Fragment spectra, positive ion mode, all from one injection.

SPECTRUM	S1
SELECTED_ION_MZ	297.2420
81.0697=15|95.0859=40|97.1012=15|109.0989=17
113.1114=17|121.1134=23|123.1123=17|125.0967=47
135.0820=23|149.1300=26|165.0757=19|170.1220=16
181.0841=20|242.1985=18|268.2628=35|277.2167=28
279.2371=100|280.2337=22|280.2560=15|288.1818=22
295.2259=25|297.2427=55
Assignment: The ion is C18H33O3+. Some main peaks are unassigned, so the spectrum may be mixed. Eluted at 5.4 min.

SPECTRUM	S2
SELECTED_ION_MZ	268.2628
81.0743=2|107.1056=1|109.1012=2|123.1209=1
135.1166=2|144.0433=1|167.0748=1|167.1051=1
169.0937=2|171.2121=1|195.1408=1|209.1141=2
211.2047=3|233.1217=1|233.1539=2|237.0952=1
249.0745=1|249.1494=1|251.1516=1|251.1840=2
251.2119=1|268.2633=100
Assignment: Low-mass fragments fit 109.1012 C8H13+. Eluted at 5.4 min.

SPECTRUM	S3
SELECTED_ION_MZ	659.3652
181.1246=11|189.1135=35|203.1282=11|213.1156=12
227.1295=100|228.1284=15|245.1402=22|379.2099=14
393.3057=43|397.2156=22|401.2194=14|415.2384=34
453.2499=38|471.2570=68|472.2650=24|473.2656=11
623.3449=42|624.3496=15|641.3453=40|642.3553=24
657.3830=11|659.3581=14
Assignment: Ion formula probably C33H55O13+. A better scan would help confirm this. Eluted at 5.5 min.

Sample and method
Study organism: Homo sapiens
Acquired on: maXis
Preparation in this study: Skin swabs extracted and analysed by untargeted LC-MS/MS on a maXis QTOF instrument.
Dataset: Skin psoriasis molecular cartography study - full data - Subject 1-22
Tags: Skin, Psoriasis
MassIVE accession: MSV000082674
